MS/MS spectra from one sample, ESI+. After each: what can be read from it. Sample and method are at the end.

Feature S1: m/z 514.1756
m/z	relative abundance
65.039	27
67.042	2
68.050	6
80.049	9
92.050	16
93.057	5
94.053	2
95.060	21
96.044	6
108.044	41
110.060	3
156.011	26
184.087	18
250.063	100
Fragments with one fitting formula: 108.044 C6H6NO+, 96.044 C5H6NO+, 95.060 C5H7N2+, 92.050 C6H6N+, 80.049 C5H6N+, 68.050 C4H6N+, 65.039 C5H5+. tR 337 s.

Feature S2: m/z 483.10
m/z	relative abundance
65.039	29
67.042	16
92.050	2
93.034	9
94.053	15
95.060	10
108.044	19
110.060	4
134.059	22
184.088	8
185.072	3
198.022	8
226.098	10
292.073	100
Fragments with one fitting formula: 108.044 C6H6NO+, 95.060 C5H7N2+, 93.034 C6H5O+, 65.039 C5H5+. tR 337 s.

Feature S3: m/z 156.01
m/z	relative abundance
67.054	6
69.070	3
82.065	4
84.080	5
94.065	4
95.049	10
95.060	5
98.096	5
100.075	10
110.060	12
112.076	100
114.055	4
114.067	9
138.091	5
Unknown. tR 338 s.

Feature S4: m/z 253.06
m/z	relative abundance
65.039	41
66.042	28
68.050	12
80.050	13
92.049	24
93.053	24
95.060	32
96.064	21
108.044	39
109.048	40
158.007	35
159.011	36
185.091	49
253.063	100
Fragments with one fitting formula: 108.044 C6H6NO+, 95.060 C5H7N2+, 92.049 C6H6N+, 80.050 C5H6N+, 68.050 C4H6N+, 65.039 C5H5+. tR 338 s.

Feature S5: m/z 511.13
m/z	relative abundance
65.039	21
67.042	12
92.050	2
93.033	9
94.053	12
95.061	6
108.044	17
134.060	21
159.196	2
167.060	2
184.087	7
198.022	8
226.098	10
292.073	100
Fragments with one fitting formula: 108.044 C6H6NO+, 93.033 C6H5O+, 65.039 C5H5+. tR 340 s.

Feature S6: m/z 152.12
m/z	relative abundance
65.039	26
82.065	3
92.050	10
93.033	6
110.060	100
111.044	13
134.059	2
Fragments with one fitting formula: 92.050 C6H6N+, 65.039 C5H5+. tR 351 s.

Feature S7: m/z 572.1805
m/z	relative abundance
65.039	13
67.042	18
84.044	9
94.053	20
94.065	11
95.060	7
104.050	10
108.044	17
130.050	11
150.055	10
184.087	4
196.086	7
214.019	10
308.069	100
Fragments with one fitting formula: 130.050 C5H8NO3+, 108.044 C6H6NO+, 104.050 C7H6N+, 95.060 C5H7N2+, 94.065 C6H8N+, 84.044 C4H6NO+, 65.039 C5H5+. tR 351 s.

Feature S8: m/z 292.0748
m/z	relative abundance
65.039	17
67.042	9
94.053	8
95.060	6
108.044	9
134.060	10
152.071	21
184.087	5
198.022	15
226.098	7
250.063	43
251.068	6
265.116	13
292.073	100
Fragments with one fitting formula: 108.044 C6H6NO+, 95.060 C5H7N2+, 65.039 C5H5+. tR 356 s.

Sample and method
Organism: Homo sapiens
Instrument: Q Exactive
Sample: smoking: NonSmoker; material: urine; method: pHILIC, Q Exactive, positive mode MS/MS; extract: chloroform/methanol/water (1:3:1); clinical group: resistant hypertension patients
Title: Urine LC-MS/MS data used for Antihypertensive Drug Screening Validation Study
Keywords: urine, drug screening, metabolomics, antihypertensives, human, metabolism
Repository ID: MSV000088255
